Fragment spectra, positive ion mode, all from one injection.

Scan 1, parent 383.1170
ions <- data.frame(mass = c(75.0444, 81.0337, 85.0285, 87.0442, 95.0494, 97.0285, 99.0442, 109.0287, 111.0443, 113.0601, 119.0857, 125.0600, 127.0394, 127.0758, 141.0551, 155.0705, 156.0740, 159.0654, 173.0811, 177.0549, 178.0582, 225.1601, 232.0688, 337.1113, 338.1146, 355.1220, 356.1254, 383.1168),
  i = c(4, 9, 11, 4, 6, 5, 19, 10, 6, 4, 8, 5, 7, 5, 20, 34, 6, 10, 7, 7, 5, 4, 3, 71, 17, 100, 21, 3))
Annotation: Candidate ion formulas, none certain: C12H24NaO12+ (83% of fragment height); C18H23O7S+ (83% of fragment height). Losses from the precursor: CO to 355.1220, CH2O2 to 337.1113. Low-mass fragments fit 173.0811 C8H13O4+, 159.0654 C7H11O4+, 155.0705 C8H11O3+, 141.0551 C7H9O3+, 127.0394 C6H7O3+, 125.0600 C7H9O2+, 119.0857 C9H11+, 111.0443 C6H7O2+, 109.0287 C6H5O2+, 99.0442 C5H7O2+, 95.0494 C6H7O+, 85.0285 C4H5O2+, 81.0337 C5H5O+. RT = 265 s

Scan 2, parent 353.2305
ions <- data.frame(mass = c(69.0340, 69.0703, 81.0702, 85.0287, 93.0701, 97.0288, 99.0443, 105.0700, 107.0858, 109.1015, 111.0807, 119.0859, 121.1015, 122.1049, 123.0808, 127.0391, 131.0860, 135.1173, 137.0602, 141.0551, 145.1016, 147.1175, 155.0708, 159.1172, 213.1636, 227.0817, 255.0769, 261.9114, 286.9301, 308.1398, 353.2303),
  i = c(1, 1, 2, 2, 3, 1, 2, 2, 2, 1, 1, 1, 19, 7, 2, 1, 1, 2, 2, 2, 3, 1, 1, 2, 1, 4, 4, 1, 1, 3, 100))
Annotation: Best ion formula, uncertain: C18H34NaO5+. A better scan would help confirm this. RT = 266 s.
Peak formulas, by exact mass: 353.2303 precursor; 213.1636 C16H21+; 159.1172 C12H15+; 155.0708 C8H11O3+; 147.1175 C11H15+; 145.1016 C11H13+; 141.0551 C7H9O3+; 137.0602 C8H9O2+; 135.1173 C10H15+; 131.0860 C10H11+; 127.0391 C6H7O3+; 123.0808 C8H11O+; 121.1015 C9H13+; 119.0859 C9H11+; 111.0807 C7H11O+; 109.1015 C8H13+; 107.0858 C8H11+; 105.0700 C8H9+; 99.0443 C5H7O2+; 97.0288 C5H5O2+; 93.0701 C7H9+; 85.0287 C4H5O2+; 81.0702 C6H9+; 69.0703 C5H9+; 69.0340 C4H5O+

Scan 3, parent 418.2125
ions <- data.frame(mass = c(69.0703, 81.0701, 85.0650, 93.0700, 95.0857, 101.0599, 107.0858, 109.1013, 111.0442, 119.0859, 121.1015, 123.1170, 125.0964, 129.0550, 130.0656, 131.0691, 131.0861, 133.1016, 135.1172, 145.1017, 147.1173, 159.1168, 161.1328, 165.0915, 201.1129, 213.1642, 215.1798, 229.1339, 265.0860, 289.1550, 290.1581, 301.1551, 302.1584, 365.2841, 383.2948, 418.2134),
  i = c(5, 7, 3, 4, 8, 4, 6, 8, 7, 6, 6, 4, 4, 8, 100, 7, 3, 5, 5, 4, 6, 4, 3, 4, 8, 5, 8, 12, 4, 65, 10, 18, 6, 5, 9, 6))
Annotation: Likely formula C25H27N3O3 ([M+H]+, ion C25H28N3O3+). RT = 271 s.
Peak formulas, by exact mass: 418.2134 precursor; 301.1551 C17H21N2O3+; 289.1550 C16H21N2O3+; 229.1339 C14H17N2O+; 215.1798 C16H23+; 213.1642 C16H21+; 159.1168 C12H15+; 147.1173 C11H15+; 135.1172 C10H15+; 133.1016 C10H13+; 130.0656 C9H8N+; 129.0550 C6H9O3+; 121.1015 C9H13+; 119.0859 C9H11+; 111.0442 C6H7O2+; 109.1013 C8H13+; 107.0858 C8H11+; 101.0599 C5H9O2+; 95.0857 C7H11+; 93.0700 C7H9+; 81.0701 C6H9+; 69.0703 C5H9+

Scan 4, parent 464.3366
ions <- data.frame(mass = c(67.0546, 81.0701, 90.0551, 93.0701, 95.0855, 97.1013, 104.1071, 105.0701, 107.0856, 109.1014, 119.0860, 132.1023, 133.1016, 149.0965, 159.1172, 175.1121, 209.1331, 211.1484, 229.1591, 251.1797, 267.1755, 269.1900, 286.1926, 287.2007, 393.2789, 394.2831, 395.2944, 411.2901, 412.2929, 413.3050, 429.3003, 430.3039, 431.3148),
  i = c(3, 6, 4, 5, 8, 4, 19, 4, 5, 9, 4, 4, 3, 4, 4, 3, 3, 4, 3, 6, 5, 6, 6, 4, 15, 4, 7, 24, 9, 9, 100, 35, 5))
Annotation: Best ion formula, uncertain: C27H46NO5+. RT = 272 s.
Peak formulas, by exact mass: 429.3003 C27H41O4+ (loss of H2O + NH3); 411.2901 C27H39O3+ (loss of 2 H2O + NH3); 393.2789 C27H37O2+ (loss of H9NO3); 287.2007 C19H27O2+; 251.1797 C19H23+; 211.1484 C16H19+; 132.1023 C6H14NO2+; 109.1014 C8H13+; 107.0856 C8H11+; 105.0701 C8H9+; 104.1071 C5H14NO+; 97.1013 C7H13+; 95.0855 C7H11+; 93.0701 C7H9+; 90.0551 C3H8NO2+; 81.0701 C6H9+

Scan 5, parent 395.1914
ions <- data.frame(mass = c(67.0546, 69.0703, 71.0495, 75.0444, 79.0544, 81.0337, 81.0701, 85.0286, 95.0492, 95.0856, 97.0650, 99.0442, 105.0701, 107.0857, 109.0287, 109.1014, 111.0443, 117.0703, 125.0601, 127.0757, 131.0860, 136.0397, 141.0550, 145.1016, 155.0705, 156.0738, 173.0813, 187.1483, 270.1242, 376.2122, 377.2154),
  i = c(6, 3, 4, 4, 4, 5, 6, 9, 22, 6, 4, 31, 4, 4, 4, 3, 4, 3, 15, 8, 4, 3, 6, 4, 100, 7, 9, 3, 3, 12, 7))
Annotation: Likely formula C17H30O10 ([M+H]+, ion C17H31O10+). RT = 275 s.
Possible structures for C17H30O10 [M+H]+ (probability): COCC1OC(OC2C3COC(O3)C(OC)C2OC)C(OC)C(OC)C1O (in silico), p=0.10; COCC1OC(OC2C3COC(O3)C(O)C2OC)C(OC)C(OC)C1OC (in silico), p=0.03; COCC1OC(OC2C=C(OC)C(O)OC2CO)C(OC)C(OC)C1OC, p=0.03; COCC1OC(OC2C3COC(O3)C(OC)C2OC)C(O)C(OC)C1OC (in silico), p=0.03; not listed, p=0.81
Peak formulas, by exact mass: 173.0813 C8H13O4+; 155.0705 C8H11O3+; 141.0550 C7H9O3+; 131.0860 C10H11+; 127.0757 C7H11O2+; 125.0601 C7H9O2+; 109.0287 C6H5O2+; 107.0857 C8H11+; 99.0442 C5H7O2+; 95.0856 C7H11+; 95.0492 C6H7O+; 85.0286 C4H5O2+; 81.0701 C6H9+; 81.0337 C5H5O+; 79.0544 C6H7+; 75.0444 C3H7O2+; 67.0546 C5H7+

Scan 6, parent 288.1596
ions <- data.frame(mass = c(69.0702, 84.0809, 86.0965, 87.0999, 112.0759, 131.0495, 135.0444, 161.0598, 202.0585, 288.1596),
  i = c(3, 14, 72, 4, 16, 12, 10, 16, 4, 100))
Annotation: [M+H]+ of C17H21NO3; a weak lead is Piperanine, O=C(C=CCCc1ccc2c(c1)OCO2)N1CCCCC1 or something close to it. Likely class: Benzodioxoles. RT = 276 s.
Peak formulas, by exact mass: 288.1596 precursor; 161.0598 C10H9O2+; 135.0444 C8H7O2+; 131.0495 C9H7O+; 112.0759 C6H10NO+; 86.0965 C5H12N+; 84.0809 C5H10N+; 69.0702 C5H9+

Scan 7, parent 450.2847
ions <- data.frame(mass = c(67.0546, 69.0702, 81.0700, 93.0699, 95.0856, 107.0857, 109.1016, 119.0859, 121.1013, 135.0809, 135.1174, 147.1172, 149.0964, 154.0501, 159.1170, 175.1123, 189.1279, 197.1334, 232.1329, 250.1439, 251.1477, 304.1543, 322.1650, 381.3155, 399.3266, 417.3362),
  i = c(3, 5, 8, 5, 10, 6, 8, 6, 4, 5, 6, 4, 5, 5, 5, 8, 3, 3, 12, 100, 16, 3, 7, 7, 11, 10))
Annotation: Best ion formula, uncertain: C25H40NO6+. RT = 277 s.
Peak formulas, by exact mass: 322.1650 C17H24NO5+; 250.1439 C14H20NO3+; 232.1329 C14H18NO2+; 175.1123 C12H15O+; 159.1170 C12H15+; 154.0501 C7H8NO3+; 149.0964 C10H13O+; 147.1172 C11H15+; 135.1174 C10H15+; 135.0809 C9H11O+; 119.0859 C9H11+; 109.1016 C8H13+; 107.0857 C8H11+; 95.0856 C7H11+; 93.0699 C7H9+; 81.0700 C6H9+; 69.0702 C5H9+

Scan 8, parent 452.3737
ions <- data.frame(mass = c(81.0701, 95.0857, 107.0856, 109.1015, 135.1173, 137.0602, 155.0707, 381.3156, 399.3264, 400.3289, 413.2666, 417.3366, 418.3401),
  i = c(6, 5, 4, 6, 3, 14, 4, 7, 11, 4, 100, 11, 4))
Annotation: Best ion formula, uncertain: C27H50NO4+. Much of the strong signal is not assigned to this ion. RT = 278 s

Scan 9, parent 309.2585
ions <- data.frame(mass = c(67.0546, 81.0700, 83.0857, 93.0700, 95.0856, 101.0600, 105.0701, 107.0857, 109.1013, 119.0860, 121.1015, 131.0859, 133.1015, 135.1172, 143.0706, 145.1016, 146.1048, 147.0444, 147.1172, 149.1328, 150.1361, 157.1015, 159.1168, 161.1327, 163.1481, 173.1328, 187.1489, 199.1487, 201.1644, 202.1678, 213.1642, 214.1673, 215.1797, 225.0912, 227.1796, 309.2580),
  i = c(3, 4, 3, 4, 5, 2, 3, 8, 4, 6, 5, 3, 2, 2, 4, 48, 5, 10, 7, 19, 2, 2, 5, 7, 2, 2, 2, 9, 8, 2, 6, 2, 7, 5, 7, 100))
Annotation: Candidate ion formulas, none certain: C23H33+ (86% of fragment height). If C23H33+: fragment formulas: 227.1796 C17H23+, 215.1797 C16H23+, 213.1642 C16H21+, 201.1644 C15H21+, 199.1487 C15H19+, 187.1489 C14H19+, 173.1328 C13H17+, 161.1327 C12H17+, 159.1168 C12H15+, 149.1328 C11H17+, 147.1172 C11H15+, 145.1016 C11H13+, 133.1015 C10H13+, 131.0859 C10H11+, 121.1015 C9H13+, 119.0860 C9H11+, 109.1013 C8H13+, 107.0857 C8H11+, 105.0701 C8H9+, 95.0856 C7H11+, 93.0700 C7H9+, 83.0857 C6H11+, 81.0700 C6H9+, 67.0546 C5H7+. RT = 281 s

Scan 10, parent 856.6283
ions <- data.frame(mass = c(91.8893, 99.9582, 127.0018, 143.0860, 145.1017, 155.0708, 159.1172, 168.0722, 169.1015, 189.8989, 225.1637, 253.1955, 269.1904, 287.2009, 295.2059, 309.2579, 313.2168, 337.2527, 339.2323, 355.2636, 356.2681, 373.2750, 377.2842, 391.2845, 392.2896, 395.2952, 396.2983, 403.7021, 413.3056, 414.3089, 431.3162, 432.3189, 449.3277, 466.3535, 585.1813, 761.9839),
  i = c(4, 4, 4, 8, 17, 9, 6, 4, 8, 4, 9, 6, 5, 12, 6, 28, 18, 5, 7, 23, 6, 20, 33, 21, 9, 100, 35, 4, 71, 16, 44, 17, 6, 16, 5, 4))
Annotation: Low-mass fragments fit 169.1015 C13H13+, 159.1172 C12H15+, 155.0708 C8H11O3+, 145.1017 C11H13+, 143.0860 C11H11+. RT = 283 s

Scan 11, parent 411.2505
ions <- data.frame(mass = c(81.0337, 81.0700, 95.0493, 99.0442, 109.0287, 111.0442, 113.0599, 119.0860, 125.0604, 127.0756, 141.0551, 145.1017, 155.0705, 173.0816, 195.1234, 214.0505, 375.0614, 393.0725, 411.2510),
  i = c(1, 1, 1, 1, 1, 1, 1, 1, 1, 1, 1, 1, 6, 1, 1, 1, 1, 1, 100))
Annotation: Best ion formula, uncertain: C24H36NaO4+. A better scan would help confirm this. RT = 285 s.
Possible structures for C24H36O4 [M+Na]+ (probability): 3,12-Diketocholanic acid, CC(CCC(=O)O)C1CCC2C3CCC4CC(=O)CCC4(C)C3CC(=O)C12C, p=0.07; 7alpha-hydroxy-3-oxochol-4-en-24-oate, CC(CCC(=O)O)C1CCC2C3C(O)CC4=CC(=O)CCC4(C)C3CCC12C, p=0.05; not listed, p=0.88
Peak formulas, by exact mass: 411.2510 precursor; 173.0816 C8H13O4+; 155.0705 C8H11O3+; 145.1017 C11H13+; 141.0551 C7H9O3+; 127.0756 C7H11O2+; 125.0604 C7H9O2+; 119.0860 C9H11+; 113.0599 C6H9O2+; 111.0442 C6H7O2+; 109.0287 C6H5O2+; 99.0442 C5H7O2+; 95.0493 C6H7O+; 81.0700 C6H9+; 81.0337 C5H5O+

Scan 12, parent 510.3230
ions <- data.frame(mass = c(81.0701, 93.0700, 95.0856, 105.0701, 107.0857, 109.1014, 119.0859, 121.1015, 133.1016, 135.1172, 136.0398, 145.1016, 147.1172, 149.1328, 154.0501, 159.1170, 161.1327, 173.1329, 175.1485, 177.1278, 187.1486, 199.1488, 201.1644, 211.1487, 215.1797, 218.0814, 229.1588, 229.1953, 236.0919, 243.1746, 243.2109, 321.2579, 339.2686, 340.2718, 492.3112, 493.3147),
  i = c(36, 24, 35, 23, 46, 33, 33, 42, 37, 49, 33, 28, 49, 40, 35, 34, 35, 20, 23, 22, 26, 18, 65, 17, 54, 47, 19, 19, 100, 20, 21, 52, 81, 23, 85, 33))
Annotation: Best ion formula, uncertain: C31H44NO5+. RT = 287 s.
Peak formulas, by exact mass: 492.3112 C31H42NO4+ (loss of H2O); 339.2686 C24H35O+; 321.2579 C24H33+; 243.2109 C18H27+; 243.1746 C17H23O+; 236.0919 C12H14NO4+; 229.1953 C17H25+; 229.1588 C16H21O+; 218.0814 C12H12NO3+; 215.1797 C16H23+; 211.1487 C16H19+; 201.1644 C15H21+; 199.1488 C15H19+; 187.1486 C14H19+; 177.1278 C12H17O+; 175.1485 C13H19+; 173.1329 C13H17+; 161.1327 C12H17+; 159.1170 C12H15+; 154.0501 C7H8NO3+; 149.1328 C11H17+; 147.1172 C11H15+; 145.1016 C11H13+; 136.0398 C7H6NO2+; 135.1172 C10H15+; 133.1016 C10H13+; 121.1015 C9H13+; 119.0859 C9H11+; 109.1014 C8H13+; 107.0857 C8H11+; 105.0701 C8H9+; 95.0856 C7H11+; 93.0700 C7H9+; 81.0701 C6H9+

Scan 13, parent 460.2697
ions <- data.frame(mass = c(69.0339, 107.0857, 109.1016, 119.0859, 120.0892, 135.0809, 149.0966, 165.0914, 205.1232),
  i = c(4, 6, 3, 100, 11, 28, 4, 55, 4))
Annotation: Best ion formula, uncertain: C26H38NO6+. A better scan would help confirm this. RT = 289 s.
Peak formulas, by exact mass: 165.0914 C10H13O2+; 149.0966 C10H13O+; 135.0809 C9H11O+; 119.0859 C9H11+; 107.0857 C8H11+; 69.0339 C4H5O+

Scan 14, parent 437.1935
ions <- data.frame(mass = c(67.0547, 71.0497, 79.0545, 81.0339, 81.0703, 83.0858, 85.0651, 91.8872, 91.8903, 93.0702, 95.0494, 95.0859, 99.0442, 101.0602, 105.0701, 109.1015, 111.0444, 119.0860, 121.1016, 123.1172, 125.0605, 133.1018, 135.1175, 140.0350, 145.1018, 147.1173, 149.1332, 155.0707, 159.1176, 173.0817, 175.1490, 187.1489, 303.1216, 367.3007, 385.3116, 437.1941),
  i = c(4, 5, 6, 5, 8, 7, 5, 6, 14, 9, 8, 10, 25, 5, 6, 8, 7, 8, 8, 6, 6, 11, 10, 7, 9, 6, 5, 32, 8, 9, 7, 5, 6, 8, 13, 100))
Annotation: Best ion formula, uncertain: C24H30NaO6+. A better scan would help confirm this. RT = 290 s.
Possible structures for C24H30O6 [M+Na]+ (probability): Eplerenone, COC(=O)C1CC2=CC(=O)CCC2(C)C23OC2CC2(C)C(CCC24CCC(=O)O4)C13, p=0.26; not listed, p=0.74
Peak formulas, by exact mass: 437.1941 precursor; 303.1216 C15H20NaO5+; 187.1489 C14H19+; 175.1490 C13H19+; 173.0817 C8H13O4+; 159.1176 C12H15+; 155.0707 C8H11O3+; 149.1332 C11H17+; 147.1173 C11H15+; 145.1018 C11H13+; 135.1175 C10H15+; 133.1018 C10H13+; 125.0605 C7H9O2+; 123.1172 C9H15+; 121.1016 C9H13+; 119.0860 C9H11+; 111.0444 C6H7O2+; 109.1015 C8H13+; 105.0701 C8H9+; 101.0602 C5H9O2+; 99.0442 C5H7O2+; 95.0859 C7H11+; 95.0494 C6H7O+; 93.0702 C7H9+; 85.0651 C5H9O+; 83.0858 C6H11+; 81.0703 C6H9+; 81.0339 C5H5O+; 79.0545 C6H7+; 71.0497 C4H7O+; 67.0547 C5H7+

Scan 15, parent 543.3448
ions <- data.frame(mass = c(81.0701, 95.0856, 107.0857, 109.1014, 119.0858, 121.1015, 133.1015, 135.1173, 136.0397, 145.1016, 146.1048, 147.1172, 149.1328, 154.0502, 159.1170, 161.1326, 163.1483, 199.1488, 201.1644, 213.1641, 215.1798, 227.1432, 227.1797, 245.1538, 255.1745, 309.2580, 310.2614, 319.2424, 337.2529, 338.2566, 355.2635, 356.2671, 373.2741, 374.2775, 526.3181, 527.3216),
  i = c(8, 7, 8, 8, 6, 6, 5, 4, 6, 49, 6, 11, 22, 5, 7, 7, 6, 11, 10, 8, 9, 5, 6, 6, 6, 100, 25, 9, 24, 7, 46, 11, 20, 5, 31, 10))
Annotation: Best ion formula, uncertain: C31H47N2O6+. RT = 291 s.
Possible structures for C31H43NO6 [M+NH4]+ (probability): Cc1ccc(OC(=O)CCC(C)C2CCC3C4CCC5CC(O)CCC5(C)C4CC(=O)C23C)c([N+](=O)[O-])c1 (in silico), p=0.06; CC(CCC(=O)Nc1ccc(O)c(C(=O)O)c1)C1CCC2C3CCC4CC(O)CCC4(C)C3CC(=O)C12C (in silico), p=0.04; not listed, p=0.90
Peak formulas, by exact mass: 526.3181 C31H44NO6+ (loss of NH3); 373.2741 C24H37O3+; 355.2635 C24H35O2+; 337.2529 C24H33O+; 319.2424 C24H31+; 309.2580 C23H33+; 255.1745 C18H23O+; 245.1538 C16H21O2+; 227.1797 C17H23+; 227.1432 C16H19O+; 215.1798 C16H23+; 213.1641 C16H21+; 201.1644 C15H21+; 199.1488 C15H19+; 163.1483 C12H19+; 161.1326 C12H17+; 159.1170 C12H15+; 154.0502 C7H8NO3+; 149.1328 C11H17+; 147.1172 C11H15+; 145.1016 C11H13+; 136.0397 C7H6NO2+; 135.1173 C10H15+; 133.1015 C10H13+; 121.1015 C9H13+; 119.0858 C9H11+; 109.1014 C8H13+; 107.0857 C8H11+; 95.0856 C7H11+; 81.0701 C6H9+

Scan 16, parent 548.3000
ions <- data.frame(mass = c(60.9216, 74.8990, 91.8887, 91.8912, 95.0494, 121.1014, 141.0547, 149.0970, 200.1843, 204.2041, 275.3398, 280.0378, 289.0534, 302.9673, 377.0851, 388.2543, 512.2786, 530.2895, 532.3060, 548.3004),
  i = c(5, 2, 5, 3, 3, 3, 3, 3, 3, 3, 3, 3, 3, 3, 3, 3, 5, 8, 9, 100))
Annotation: Candidate ion formulas, none certain: C26H47NO9P+ (55% of fragment height). Losses from the precursor: H2O to 530.2895, 2 H2O to 512.2786. Low-mass fragments fit 141.0547 C7H9O3+, 121.1014 C9H13+, 95.0494 C6H7O+. RT = 292 s

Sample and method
Source: Homo sapiens
Instrument: Q Exactive
Preparation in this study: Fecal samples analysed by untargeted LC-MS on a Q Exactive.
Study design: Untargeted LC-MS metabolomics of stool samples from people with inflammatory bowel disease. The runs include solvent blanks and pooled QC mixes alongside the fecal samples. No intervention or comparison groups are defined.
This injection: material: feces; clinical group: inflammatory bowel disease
Dataset: IBD Stool Samples Metabolomics
